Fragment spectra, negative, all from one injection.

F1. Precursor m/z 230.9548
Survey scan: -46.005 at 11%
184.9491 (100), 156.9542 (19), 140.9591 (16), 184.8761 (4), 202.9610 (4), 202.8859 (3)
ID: Likely inorganic or metal-containing ion. Eluted at 11.3 min. Collision energy 30.

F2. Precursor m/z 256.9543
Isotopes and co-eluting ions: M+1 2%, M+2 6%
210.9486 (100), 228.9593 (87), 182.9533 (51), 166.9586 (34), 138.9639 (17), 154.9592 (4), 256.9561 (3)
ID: Likely inorganic or metal-containing ion. Eluted at 11.2 min. Collision energy 30.

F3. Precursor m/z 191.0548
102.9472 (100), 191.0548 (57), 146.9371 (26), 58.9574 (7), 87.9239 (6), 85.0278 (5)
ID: The ion is C7H11O6-. This scan alone may not settle the call. Some main peaks are unassigned, so the spectrum may be mixed. The spectrum may be mixed. Eluted at 11.3 min. Collision energy 30.

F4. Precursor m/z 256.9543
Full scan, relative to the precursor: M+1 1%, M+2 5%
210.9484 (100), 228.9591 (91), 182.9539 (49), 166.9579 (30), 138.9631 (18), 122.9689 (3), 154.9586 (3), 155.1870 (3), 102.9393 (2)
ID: Likely inorganic or metal-containing ion. Eluted at 11.3 min. Collision energy 30.

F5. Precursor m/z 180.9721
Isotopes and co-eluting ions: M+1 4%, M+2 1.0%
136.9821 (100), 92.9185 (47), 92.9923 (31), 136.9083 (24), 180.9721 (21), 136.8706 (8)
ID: Likely inorganic or metal-containing ion. Eluted at 11.3 min. Collision energy 30.

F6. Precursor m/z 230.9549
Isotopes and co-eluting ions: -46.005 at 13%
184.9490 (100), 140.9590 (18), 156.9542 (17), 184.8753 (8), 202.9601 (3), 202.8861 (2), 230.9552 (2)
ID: Likely inorganic or metal-containing ion. Eluted at 11.3 min. Collision energy 30.

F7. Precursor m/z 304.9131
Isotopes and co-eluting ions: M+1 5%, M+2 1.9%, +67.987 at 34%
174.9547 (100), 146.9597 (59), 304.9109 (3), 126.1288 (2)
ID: Likely inorganic or metal-containing ion. Eluted at 11.3 min. Collision energy 30.

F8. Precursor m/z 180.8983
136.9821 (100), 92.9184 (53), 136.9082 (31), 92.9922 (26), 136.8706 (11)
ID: Likely inorganic or metal-containing ion. The spectrum may be mixed. Eluted at 11.2 min. Collision energy 30.

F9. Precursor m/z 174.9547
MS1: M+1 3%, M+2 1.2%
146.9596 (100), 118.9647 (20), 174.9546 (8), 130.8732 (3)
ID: Likely calcium adduct ion: CaC3H3O6-. Eluted at 11.2 min. Collision energy 30.

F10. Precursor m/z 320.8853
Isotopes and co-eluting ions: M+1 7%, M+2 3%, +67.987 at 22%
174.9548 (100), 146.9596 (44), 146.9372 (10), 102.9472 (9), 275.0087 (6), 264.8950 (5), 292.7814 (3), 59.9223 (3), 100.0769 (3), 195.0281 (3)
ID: Likely inorganic or metal-containing ion. Eluted at 11.3 min. Collision energy 30.

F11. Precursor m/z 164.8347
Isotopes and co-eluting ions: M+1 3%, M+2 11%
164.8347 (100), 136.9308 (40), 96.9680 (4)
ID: Likely inorganic or metal-containing ion. This scan alone may not settle the call. Eluted at 11.3 min. Collision energy 30.

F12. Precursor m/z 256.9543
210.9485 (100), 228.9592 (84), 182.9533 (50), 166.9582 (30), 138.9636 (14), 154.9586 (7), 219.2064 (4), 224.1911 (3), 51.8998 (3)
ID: Likely inorganic or metal-containing ion. Eluted at 11.3 min. Collision energy 30.

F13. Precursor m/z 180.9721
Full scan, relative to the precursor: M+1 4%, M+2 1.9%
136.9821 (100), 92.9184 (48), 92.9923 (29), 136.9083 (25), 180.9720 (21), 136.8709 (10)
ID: Likely inorganic or metal-containing ion. Eluted at 11.3 min. Collision energy 30.

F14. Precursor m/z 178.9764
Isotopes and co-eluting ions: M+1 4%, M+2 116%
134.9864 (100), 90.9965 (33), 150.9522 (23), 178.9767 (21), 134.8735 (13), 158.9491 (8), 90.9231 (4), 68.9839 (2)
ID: Likely inorganic or metal-containing ion. Eluted at 11.3 min. Collision energy 30.

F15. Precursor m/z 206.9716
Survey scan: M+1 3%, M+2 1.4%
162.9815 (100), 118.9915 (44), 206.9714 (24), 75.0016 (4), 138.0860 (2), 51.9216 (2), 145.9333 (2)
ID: Likely formula C4HF5O4 ([M-H]-, ion C4F5O4-). This scan alone may not settle the call. Eluted at 11.3 min. Collision energy 30.
Annotated peaks: 118.9915: C2F5- (loss of C2O4) | 162.9815: C3F5O2- (loss of CO2) | 206.9714: precursor

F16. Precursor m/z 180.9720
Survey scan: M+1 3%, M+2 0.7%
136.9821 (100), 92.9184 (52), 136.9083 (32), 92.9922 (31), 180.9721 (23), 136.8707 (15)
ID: Likely inorganic or metal-containing ion. Eluted at 11.2 min. Collision energy 30.

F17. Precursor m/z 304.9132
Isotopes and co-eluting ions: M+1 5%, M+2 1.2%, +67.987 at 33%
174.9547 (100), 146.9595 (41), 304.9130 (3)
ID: Likely inorganic or metal-containing ion. Eluted at 11.2 min. Collision energy 30.

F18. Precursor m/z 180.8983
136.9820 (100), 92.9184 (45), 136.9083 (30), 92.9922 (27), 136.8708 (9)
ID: Likely inorganic or metal-containing ion. The spectrum may be mixed. Eluted at 11.3 min. Collision energy 30.

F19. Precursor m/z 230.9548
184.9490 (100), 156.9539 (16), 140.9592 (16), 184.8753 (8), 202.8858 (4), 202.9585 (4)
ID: Likely inorganic or metal-containing ion. Eluted at 11.2 min. Collision energy 30.

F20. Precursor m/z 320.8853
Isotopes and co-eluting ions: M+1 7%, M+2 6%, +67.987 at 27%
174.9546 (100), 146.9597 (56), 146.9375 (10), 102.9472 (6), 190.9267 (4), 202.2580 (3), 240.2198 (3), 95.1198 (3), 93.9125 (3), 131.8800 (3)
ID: Likely inorganic or metal-containing ion. Eluted at 11.2 min. Collision energy 30.

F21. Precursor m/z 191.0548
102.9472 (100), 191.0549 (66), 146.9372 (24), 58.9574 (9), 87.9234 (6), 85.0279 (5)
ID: The ion is C7H11O6-. This scan alone may not settle the call. Some main peaks are unassigned, so the spectrum may be mixed. The spectrum may be mixed. Eluted at 11.2 min. Collision energy 30.

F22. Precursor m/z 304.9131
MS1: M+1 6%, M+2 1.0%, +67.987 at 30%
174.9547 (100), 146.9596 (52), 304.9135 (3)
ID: Likely inorganic or metal-containing ion. Eluted at 11.2 min. Collision energy 30.

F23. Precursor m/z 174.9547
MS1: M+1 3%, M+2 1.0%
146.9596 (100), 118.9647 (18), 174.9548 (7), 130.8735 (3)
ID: Likely calcium adduct ion: CaC3H3O6-. Eluted at 11.3 min. Collision energy 30.

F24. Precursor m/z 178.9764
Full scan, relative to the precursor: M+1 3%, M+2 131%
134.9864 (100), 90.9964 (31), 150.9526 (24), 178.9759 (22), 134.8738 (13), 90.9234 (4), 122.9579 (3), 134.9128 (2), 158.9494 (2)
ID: Likely inorganic or metal-containing ion. Eluted at 11.2 min. Collision energy 30.

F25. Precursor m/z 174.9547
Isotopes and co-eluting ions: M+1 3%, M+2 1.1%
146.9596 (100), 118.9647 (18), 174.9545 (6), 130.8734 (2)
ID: Likely calcium adduct ion: CaC3H3O6-. Eluted at 11.3 min. Collision energy 30.

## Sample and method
Organism: Homo sapiens
MS platform: Thermo Q Exactive Plus Orbitrap
Method: HILIC, negative mode
Material: jejunum lumen supernatant
Time: time point 18
This injection: factor: Time point 18
Project: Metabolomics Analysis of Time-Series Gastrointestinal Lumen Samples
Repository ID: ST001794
